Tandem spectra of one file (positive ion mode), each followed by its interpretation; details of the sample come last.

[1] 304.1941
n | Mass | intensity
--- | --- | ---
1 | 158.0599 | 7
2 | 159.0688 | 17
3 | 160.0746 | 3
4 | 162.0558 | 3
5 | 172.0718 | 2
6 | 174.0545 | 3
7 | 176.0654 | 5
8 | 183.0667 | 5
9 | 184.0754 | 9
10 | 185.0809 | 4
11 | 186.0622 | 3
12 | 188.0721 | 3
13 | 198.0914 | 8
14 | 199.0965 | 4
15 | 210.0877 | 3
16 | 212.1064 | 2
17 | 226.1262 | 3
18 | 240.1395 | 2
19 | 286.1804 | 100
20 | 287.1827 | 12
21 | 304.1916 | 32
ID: Tentative formulas, best first: C18H26NO3+, score 0.82. If right, neutral C18H25NO3, [M+H]+. Assuming C18H26NO3+: fragments: 286.1804 C18H24NO2+, 158.0599 C10H8NO+. tR 4.1 min.

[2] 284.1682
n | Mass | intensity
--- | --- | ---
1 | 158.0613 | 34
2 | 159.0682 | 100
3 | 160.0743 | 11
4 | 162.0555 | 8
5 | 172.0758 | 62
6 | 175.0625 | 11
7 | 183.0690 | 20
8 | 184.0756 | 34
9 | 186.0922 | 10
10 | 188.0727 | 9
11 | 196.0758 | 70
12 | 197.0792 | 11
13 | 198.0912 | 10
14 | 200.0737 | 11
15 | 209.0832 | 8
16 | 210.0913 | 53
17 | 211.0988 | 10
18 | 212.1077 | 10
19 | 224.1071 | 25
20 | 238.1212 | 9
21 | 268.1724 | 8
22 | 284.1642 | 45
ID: Tentative formulas, best first: C18H22NO2+, score 0.75. If right, neutral C18H21NO2, [M+H]+. Assuming C18H22NO2+: fragment formulas: 238.1212 C16H16NO+, 224.1071 C15H14NO+, 212.1077 C14H14NO+, 210.0913 C14H12NO+, 200.0737 C12H10NO2+, 198.0912 C13H12NO+, 196.0758 C13H10NO+, 188.0727 C11H10NO2+, 186.0922 C12H12NO+, 184.0756 C12H10NO+, 172.0758 C11H10NO+, 162.0555 C9H8NO2+, 158.0613 C10H8NO+. tR 4.4 min.

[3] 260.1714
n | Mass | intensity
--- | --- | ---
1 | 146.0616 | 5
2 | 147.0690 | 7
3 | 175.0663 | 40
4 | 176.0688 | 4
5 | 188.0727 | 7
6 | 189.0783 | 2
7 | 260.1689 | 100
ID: Tentative formulas, best first: C13H26NO2S+, score 0.19. tR 4.6 min.

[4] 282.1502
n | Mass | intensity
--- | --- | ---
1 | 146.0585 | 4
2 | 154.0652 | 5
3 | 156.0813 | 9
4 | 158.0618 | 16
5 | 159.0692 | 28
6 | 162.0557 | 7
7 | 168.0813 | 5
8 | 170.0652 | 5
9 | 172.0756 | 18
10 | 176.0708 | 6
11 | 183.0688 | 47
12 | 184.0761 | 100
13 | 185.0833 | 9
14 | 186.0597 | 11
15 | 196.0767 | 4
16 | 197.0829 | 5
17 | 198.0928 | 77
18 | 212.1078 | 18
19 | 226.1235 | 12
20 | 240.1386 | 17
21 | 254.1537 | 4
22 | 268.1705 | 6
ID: Tentative formulas, best first: C18H20NO2+, score 0.88. If right, neutral C18H19NO2, [M+H]+. Assuming C18H20NO2+: fragments: 254.1537 C17H20NO+, 240.1386 C16H18NO+, 226.1235 C15H16NO+, 212.1078 C14H14NO+, 198.0928 C13H12NO+, 184.0761 C12H10NO+, 176.0708 C10H10NO2+, 172.0756 C11H10NO+, 168.0813 C12H10N+, 162.0557 C9H8NO2+, 158.0618 C10H8NO+, 156.0813 C11H10N+, 154.0652 C11H8N+. Neutral losses: C2H2O to 240.1386. tR 4.7 min.

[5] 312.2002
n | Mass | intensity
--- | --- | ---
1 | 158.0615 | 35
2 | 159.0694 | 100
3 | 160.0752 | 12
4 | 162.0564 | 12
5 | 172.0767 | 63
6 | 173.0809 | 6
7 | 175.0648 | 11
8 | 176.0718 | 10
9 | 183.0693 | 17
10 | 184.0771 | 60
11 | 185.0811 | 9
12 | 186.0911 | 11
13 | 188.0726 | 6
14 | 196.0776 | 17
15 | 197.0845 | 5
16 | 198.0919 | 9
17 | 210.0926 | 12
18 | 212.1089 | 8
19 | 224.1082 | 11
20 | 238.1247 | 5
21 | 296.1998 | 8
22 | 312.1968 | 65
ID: Tentative formulas, best first: C20H26NO2+, score 0.65. If right, neutral C20H25NO2, [M+H]+. Assuming C20H26NO2+: fragments: 238.1247 C16H16NO+, 224.1082 C15H14NO+, 212.1089 C14H14NO+, 210.0926 C14H12NO+, 198.0919 C13H12NO+, 196.0776 C13H10NO+, 188.0726 C11H10NO2+, 186.0911 C12H12NO+, 184.0771 C12H10NO+, 176.0718 C10H10NO2+, 172.0767 C11H10NO+, 162.0564 C9H8NO2+, 158.0615 C10H8NO+. tR 5.1 min.

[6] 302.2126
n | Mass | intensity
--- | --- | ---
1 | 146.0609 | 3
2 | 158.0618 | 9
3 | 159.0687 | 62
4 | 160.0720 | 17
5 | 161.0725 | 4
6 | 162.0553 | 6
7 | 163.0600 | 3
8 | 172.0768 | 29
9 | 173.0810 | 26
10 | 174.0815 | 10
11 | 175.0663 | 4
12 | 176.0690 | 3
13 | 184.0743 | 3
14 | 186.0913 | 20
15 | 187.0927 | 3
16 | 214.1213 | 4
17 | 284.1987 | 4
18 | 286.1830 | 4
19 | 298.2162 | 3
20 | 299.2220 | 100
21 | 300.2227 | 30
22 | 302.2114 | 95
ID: Likely formula C19H27NO2 ([M+H]+, ion C19H28NO2+). tR 5.2 min.

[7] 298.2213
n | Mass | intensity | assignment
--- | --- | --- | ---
1 | 145.0529 | 1 | 
2 | 158.0620 | 1 | 
3 | 159.0695 | 20 | 
4 | 160.0734 | 3 | 
5 | 172.0771 | 27 | C11H10NO+
6 | 173.0824 | 5 | 
7 | 184.0757 | 2 | C12H10NO+
8 | 185.0844 | 1 | 
9 | 186.0923 | 2 | C12H12NO+
10 | 198.0931 | 1 | C13H12NO+
11 | 199.0991 | 1 | 
12 | 210.0920 | 1 | 
13 | 296.2015 | 1 | 
14 | 298.2192 | 100 | C20H28NO+ precursor
ID: [M+H]+ of C20H27NO; a weak lead is CCCCCCCCC=CCc1cc(=O)c2ccccc2[nH]1 or something close to it. Class: Quinolines and derivatives. Estimated probability 0.53. tR 5.3 min.
Possible structures for C20H27NO [M+H]+ (probability): CCCCCCCCC=CCc1cc(=O)c2ccccc2[nH]1 0.53 | 2-[(E)-dec-1-enyl]-1-methylquinolin-4-one, CCCCCCCCC=Cc1cc(=O)c2ccccc2n1C 0.06 | 2-octyl-1-prop-1-enylquinolin-4-one, CC=Cn1c(CCCCCCCC)cc(=O)c2ccccc21 0.04 | none of these 0.37

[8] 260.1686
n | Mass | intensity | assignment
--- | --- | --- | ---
1 | 146.0614 | 8 | C9H8NO+
2 | 147.0682 | 10 | 
3 | 174.0559 | 1 | 
4 | 175.0646 | 48 | 
5 | 176.0687 | 5 | 
6 | 186.0565 | 10 | 
7 | 187.0594 | 1 | 
8 | 188.0721 | 11 | C11H10NO2+ (C5H12 lost)
9 | 189.0773 | 3 | 
10 | 202.0881 | 1 | 
11 | 258.1506 | 7 | 
12 | 260.1667 | 100 | C16H22NO2+ precursor
ID: Likely formula C16H21NO2 ([M+H]+, ion C16H22NO2+). Estimated probability 0.79. tR 5.3 min.
Possible structures for C16H21NO2 [M+H]+ (probability): 2-heptyl-3-hydroxy-4(1H)-Quinolone, CCCCCCCc1nc2ccccc2c(O)c1O 0.20 | none of these 0.80

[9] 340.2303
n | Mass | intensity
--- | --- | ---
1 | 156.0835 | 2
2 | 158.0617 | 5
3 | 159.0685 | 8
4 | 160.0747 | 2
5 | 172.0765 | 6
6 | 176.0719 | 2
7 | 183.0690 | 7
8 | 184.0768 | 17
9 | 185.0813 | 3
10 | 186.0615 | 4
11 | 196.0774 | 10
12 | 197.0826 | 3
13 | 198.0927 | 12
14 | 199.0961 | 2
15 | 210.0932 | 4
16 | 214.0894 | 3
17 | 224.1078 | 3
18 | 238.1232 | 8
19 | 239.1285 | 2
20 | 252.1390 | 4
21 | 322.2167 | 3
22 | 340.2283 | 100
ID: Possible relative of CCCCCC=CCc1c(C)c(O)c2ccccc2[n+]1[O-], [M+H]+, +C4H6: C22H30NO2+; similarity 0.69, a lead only. Tentative formulas, best first: C22H30NO2+, score 0.88. If right, neutral C22H29NO2, [M+H]+. Assuming C22H30NO2+: assigned ions: 322.2167 C22H28NO+, 252.1390 C17H18NO+, 238.1232 C16H16NO+, 224.1078 C15H14NO+, 214.0894 C13H12NO2+, 210.0932 C14H12NO+, 198.0927 C13H12NO+, 196.0774 C13H10NO+, 184.0768 C12H10NO+, 176.0719 C10H10NO2+, 172.0765 C11H10NO+, 158.0617 C10H8NO+. tR 5.6 min.

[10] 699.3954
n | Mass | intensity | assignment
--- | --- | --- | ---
1 | 169.0485 | 4 | 
2 | 187.0607 | 1 | 
3 | 211.1326 | 15 | 
4 | 253.0714 | 1 | 
5 | 315.1049 | 57 | 
6 | 316.1082 | 8 | 
7 | 317.1136 | 2 | 
8 | 333.1169 | 9 | 
9 | 357.1889 | 7 | 
10 | 358.1933 | 1 | 
11 | 407.2777 | 48 | 
12 | 408.2798 | 17 | 
13 | 409.2790 | 2 | 
14 | 503.2440 | 17 | C22H40NaO11+
15 | 504.2458 | 4 | 
16 | 553.3339 | 22 | C28H50NaO9+
17 | 554.3368 | 7 | 
18 | 555.3456 | 1 | 
19 | 699.3925 | 100 | C34H60NaO13+ precursor
ID: Likely formula C34H60O13 ([M+Na]+, ion C34H60NaO13+). Class: Fatty Acyls. Estimated probability 0.99. tR 5.7 min.
Possible structures for C34H60O13 [M+Na]+ (probability): CCCCCCCC=CC(CC(=O)O)OC(=O)CC(CCCCCCC)OC1OC(C)C(O)C(O)C1OC1OC(C)C(O)C(O)C1O (in silico) 0.12 | none of these 0.88

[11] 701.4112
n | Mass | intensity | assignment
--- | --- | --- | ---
1 | 169.0476 | 2 | C6H10NaO4+
2 | 187.0583 | 1 | 
3 | 211.1316 | 5 | 
4 | 239.1648 | 1 | 
5 | 315.1067 | 36 | 
6 | 316.1091 | 4 | 
7 | 333.1182 | 6 | 
8 | 357.1901 | 4 | 
9 | 385.2232 | 1 | 
10 | 409.2914 | 35 | C22H42NaO5+
11 | 410.2976 | 9 | 
12 | 411.3022 | 1 | 
13 | 503.2440 | 11 | C22H40NaO11+
14 | 504.2478 | 2 | 
15 | 505.2531 | 1 | 
16 | 531.2811 | 3 | 
17 | 532.2786 | 1 | 
18 | 555.3504 | 13 | C28H52NaO9+
19 | 556.3530 | 4 | 
20 | 557.3569 | 1 | 
21 | 701.4097 | 100 | C34H62NaO13+ precursor
ID: [M+Na]+ of C34H62O13; a weak lead is CCCCCCCCCC(CC(=O)O)OC(=O)CC(CCCCCCC)OC1OC(C)C(O)C(O)C1OC1OC(C)C(O)C(O)C1O or something close to it. Class: Fatty Acyls. Estimated probability 0.52. tR 6.0 min.
Possible structures for C34H62O13 [M+Na]+ (probability): CCCCCCCCCC(CC(=O)O)OC(=O)CC(CCCCCCC)OC1OC(C)C(O)C(O)C1OC1OC(C)C(O)C(O)C1O 0.38 | none of these 0.62

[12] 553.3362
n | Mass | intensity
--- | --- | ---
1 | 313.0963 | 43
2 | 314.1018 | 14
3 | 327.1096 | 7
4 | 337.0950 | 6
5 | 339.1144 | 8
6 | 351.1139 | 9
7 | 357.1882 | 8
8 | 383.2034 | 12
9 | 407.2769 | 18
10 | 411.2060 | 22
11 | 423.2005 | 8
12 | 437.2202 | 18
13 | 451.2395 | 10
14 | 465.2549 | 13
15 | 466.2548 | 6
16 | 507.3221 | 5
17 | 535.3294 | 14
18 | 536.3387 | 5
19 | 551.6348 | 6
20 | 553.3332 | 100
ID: Neutral losses: H2O to 535.3294, C6H10O4 to 407.2769. tR 6.3 min.

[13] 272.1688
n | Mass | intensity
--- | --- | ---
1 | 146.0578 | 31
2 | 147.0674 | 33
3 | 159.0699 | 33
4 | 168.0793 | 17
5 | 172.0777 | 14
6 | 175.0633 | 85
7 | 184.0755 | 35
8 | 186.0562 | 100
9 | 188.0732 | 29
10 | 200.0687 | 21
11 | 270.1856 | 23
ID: Tentative formulas, best first: C17H22NO2+, score 0.24. tR 6.4 min.

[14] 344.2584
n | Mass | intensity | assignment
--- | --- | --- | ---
1 | 159.0677 | 13 | 
2 | 162.0550 | 7 | C9H8NO2+
3 | 172.0797 | 7 | 
4 | 175.0619 | 8 | 
5 | 186.0899 | 4 | 
6 | 326.2476 | 4 | C22H32NO+ (H2O lost)
7 | 342.2433 | 22 | 
8 | 344.2565 | 100 | C22H34NO2+ precursor
ID: Likely formula C22H33NO2 ([M+H]+, ion C22H34NO2+). Class: Quinolines and derivatives. Estimated probability 0.96. tR 6.4 min.
Possible structures for C22H33NO2 [M+H]+ (probability): 1-hydroxy-2-tridecylquinolin-4-one, CCCCCCCCCCCCCc1cc(=O)c2ccccc2n1O 0.40 | 2-dodecyl-1-hydroxy-3-methylquinolin-4-one, CCCCCCCCCCCCc1c(C)c(=O)c2ccccc2n1O 0.05 | 3-dodecyl-1-hydroxy-2-methylquinolin-4-one, CCCCCCCCCCCCc1c(C)n(O)c2ccccc2c1=O 0.04 | none of these 0.51

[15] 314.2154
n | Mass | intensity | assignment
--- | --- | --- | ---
1 | 146.0625 | 8 | C9H8NO+
2 | 147.0680 | 6 | 
3 | 159.0691 | 2 | 
4 | 160.0765 | 1 | 
5 | 162.0530 | 2 | 
6 | 172.0756 | 2 | C11H10NO+
7 | 174.0550 | 5 | C10H8NO2+
8 | 175.0650 | 31 | 
9 | 176.0694 | 4 | 
10 | 183.0683 | 1 | 
11 | 186.0576 | 9 | C11H8NO2+
12 | 187.0673 | 1 | 
13 | 188.0736 | 19 | C11H10NO2+
14 | 189.0790 | 6 | 
15 | 200.0783 | 2 | 
16 | 202.0890 | 3 | C12H12NO2+
17 | 212.0741 | 1 | 
18 | 216.0977 | 1 | 
19 | 312.1998 | 7 | 
20 | 314.2145 | 100 | C20H28NO2+ precursor
ID: Likely formula C20H27NO2 ([M+H]+, ion C20H28NO2+). Class: Quinolines and derivatives. Estimated probability 0.86. tR 6.5 min.
Possible structures for C20H27NO2 [M+H]+ (probability): 1-hydroxy-2-[(Z)-undec-4-enyl]quinolin-4-one, CCCCCCC=CCCCc1cc(=O)c2ccccc2n1O 0.27 | 1-methoxy-3-methyl-2-[(E)-non-2-enyl]quinolin-4-one, CCCCCCC=CCc1c(C)c(=O)c2ccccc2n1OC 0.04 | none of these 0.69

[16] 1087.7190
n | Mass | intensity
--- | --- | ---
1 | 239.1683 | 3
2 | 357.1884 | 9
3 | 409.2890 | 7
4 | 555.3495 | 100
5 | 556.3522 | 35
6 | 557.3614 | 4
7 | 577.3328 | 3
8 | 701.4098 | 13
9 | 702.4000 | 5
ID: Tentative composition C56H104NaO18+. Much of the strong signal is not assigned to this ion. tR 6.6 min.

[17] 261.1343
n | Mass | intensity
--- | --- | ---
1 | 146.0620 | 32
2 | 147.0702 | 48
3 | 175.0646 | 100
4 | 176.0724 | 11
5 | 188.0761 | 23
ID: Tentative formulas, best first: C13H17N4O2+, score 0.33. tR 10.6 min.

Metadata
Source: Pseudomonas aeruginosa
Acquired on: micrOTOF-Q II
Preparation in this study: Cultures extracted with MeOH/ACN; LC-MS/MS on micrOTOF-Q II.
Study design: Endophytic actinobacteria from Lychnophora ericoides were grown alone and in co-culture with the pathogens Bacillus subtilis 3610 and Pseudomonas aeruginosa PAO1. Extracts were profiled by LC-MS/MS for molecular networking to find metabolites induced by the interaction.
Sample metadata: material: culture extract; extract: MeOH/ACN
Study: Endophytic actinobacteria L ericoides interacting with Pathogens Bs3610 and PAO1
Tags: Lychnophora ericoides, Actinobacteria, Endophytes, Streptomyces, Kitasatospora, Bacillus subtilis 3610
Accession: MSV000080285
